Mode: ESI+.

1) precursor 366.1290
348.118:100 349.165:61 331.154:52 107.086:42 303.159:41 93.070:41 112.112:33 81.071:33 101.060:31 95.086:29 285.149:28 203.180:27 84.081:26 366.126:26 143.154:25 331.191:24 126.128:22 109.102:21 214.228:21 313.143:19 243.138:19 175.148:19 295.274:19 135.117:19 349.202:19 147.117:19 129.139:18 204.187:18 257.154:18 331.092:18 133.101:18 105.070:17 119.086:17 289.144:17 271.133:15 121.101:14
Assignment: Neutral losses: H2O + NH3 to 331.092. Low-mass fragments fit 147.117 C11H15+, 143.154 C8H19N2+, 135.117 C10H15+, 129.139 C7H17N2+, 126.128 C8H16N+, 121.101 C9H13+, 119.086 C9H11+, 112.112 C7H14N+, 109.102 C8H13+, 107.086 C8H11+, 105.070 C8H9+, 101.060 C5H9O2+, 95.086 C7H11+, 93.070 C7H9+, 84.081 C5H10N+, 81.071 C6H9+. Possible markers: 84.081 (lysine or pipecolate immonium). It comes off at 7.4 min.

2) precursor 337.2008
235.133:100[C14H19O3+] 337.197:82 319.226:54 151.075:35[C9H11O2+] 97.029:33[C5H5O2+] 207.138:17[C13H19O2+] 189.127:11[C13H17O+] 305.174:10 175.112:7[C12H15O+] 123.081:6[C8H11O+] 217.122:5[C14H17O2+] 129.055:5[C6H9O3+] 166.099:5 191.143:5[C13H19O+] 161.096:4 179.070:4 133.101:3 291.230:3 81.070:3 119.086:3 84.081:3 179.106:3 249.112:2 287.164:2 231.101:2 171.117:2 165.091:2 95.086:2 173.132:2 231.137:2 107.086:2 209.152:2 105.070:2 145.101:2 213.127:2 190.135:2
Assignment: Ion C19H29O5+, likely [M+H]+ of C19H28O5; structure open. It comes off at 7.5 min.

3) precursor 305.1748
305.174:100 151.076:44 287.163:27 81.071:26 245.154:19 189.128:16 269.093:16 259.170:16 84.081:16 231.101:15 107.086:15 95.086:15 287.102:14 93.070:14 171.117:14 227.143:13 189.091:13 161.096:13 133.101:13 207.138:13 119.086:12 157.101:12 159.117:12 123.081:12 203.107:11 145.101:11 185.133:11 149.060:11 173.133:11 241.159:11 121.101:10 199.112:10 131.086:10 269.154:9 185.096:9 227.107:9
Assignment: Neutral losses: CH2O2 to 259.170, C2H4O2 to 245.154, C5H8O4 to 173.133, C6H10O4 to 159.117. Low-mass fragments fit 173.133 C13H17+, 171.117 C13H15+, 161.096 C11H13O+, 159.117 C12H15+, 157.101 C12H13+, 145.101 C11H13+, 131.086 C10H11+, 123.081 C8H11O+, 121.101 C9H13+, 119.086 C9H11+, 107.086 C8H11+, 95.086 C7H11+, 93.070 C7H9+, 84.081 C5H10N+, 81.071 C6H9+. Possible markers: 84.081 (lysine or pipecolate immonium). It comes off at 7.5 min.

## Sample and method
Source given for the study: environmental samples
Mass spectrometer: Q Exactive
Preparation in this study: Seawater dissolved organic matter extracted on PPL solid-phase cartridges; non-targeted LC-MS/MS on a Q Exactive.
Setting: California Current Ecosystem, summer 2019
Extract: PPL solid-phase extraction
Material: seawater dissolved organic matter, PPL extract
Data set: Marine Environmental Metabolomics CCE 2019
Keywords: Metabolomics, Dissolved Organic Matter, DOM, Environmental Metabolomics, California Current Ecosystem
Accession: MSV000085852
